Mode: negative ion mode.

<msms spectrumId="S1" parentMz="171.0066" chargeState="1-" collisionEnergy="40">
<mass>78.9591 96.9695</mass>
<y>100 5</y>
<annotation>"O3P- loss of C3H8O3" "H2O4P- loss of C3H6O2"</annotation>
</msms>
Tentatively Glycerol 3-phosphate, O=P(O)(O)OCC(O)CO or a related isomer (C3H9O6P, [M-H]-). Eluted at 9.6 min.
Candidates for C3H9O6P [M-H]-, with the chance of each: Glycerol 3-phosphate, O=P(O)(O)OCC(O)CO (0.43); Glycerol 2-phosphate, O=P(O)(O)OC(CO)CO (0.12); none of these (0.45)

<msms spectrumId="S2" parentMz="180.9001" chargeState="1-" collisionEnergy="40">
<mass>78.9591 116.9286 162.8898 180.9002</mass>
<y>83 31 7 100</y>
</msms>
Reads as inorganic or metal-containing ion. Eluted at 9.6 min.

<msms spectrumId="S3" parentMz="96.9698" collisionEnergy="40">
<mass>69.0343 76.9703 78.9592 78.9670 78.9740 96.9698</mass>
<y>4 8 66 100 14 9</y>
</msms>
Reads as inorganic or metal-containing ion. Eluted at 9.6 min.

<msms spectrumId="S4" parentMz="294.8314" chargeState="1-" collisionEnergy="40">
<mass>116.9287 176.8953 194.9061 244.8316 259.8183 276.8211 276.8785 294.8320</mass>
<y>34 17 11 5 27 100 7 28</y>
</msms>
Reads as inorganic or metal-containing ion. Eluted at 9.6 min.

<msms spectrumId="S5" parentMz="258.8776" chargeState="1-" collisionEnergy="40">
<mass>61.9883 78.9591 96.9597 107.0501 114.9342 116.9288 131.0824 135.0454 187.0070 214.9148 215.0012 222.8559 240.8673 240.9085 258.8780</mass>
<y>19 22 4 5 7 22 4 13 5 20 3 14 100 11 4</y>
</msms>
Reads as inorganic or metal-containing ion. The spectrum may be mixed. Eluted at 9.6 min.

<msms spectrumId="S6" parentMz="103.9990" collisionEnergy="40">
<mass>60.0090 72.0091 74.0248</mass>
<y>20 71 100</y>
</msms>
Ion formula probably C2H2NO4-. The spectrum may be mixed. Eluted at 9.6 min.

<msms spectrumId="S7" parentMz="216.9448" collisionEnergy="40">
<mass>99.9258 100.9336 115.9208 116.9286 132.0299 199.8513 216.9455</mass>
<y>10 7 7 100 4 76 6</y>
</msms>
Reads as inorganic or metal-containing ion. The spectrum may be mixed. Eluted at 9.6 min.

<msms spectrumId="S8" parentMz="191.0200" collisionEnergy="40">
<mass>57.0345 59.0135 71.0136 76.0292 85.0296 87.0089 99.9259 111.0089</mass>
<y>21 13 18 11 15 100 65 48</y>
<annotation>"C3H5O-" "C2H3O2-" "C3H3O2-" "" "C4H5O2-" "C3H3O3-" "" "C5H3O3- loss of CH4O4"</annotation>
</msms>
Tentatively Citric acid, O=C(O)CC(O)(CC(=O)O)C(=O)O (C6H8O7, [M-H]-). Eluted at 9.6 min.
Candidates for C6H8O7 [M-H]-, with the chance of each: Citric acid, O=C(O)CC(O)(CC(=O)O)C(=O)O (0.65); galactaro-1,5-lactone, O=C1OC(C(=O)O)C(O)C(O)C1O (0.04); 2,4,5-trihydroxy-6-oxooxane-2-carboxylic acid, O=C1OC(O)(C(=O)O)CC(O)C1O (0.03); none of these (0.28)

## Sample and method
MS platform: Thermo Q Exactive HF-X Orbitrap
Preparation in this study: Serum extracted with 10 volumes ice-cold 80% methanol with 13C6-hippuric acid internal standard; HILIC (SeQuant ZIC-pHILIC) LC-MS on Q Exactive HF-X, full MS with polarity switching; pooled QC with data-dependent MS/MS.
Method: negative ion data-dependent MS/MS
Run type: pooled QC
Sample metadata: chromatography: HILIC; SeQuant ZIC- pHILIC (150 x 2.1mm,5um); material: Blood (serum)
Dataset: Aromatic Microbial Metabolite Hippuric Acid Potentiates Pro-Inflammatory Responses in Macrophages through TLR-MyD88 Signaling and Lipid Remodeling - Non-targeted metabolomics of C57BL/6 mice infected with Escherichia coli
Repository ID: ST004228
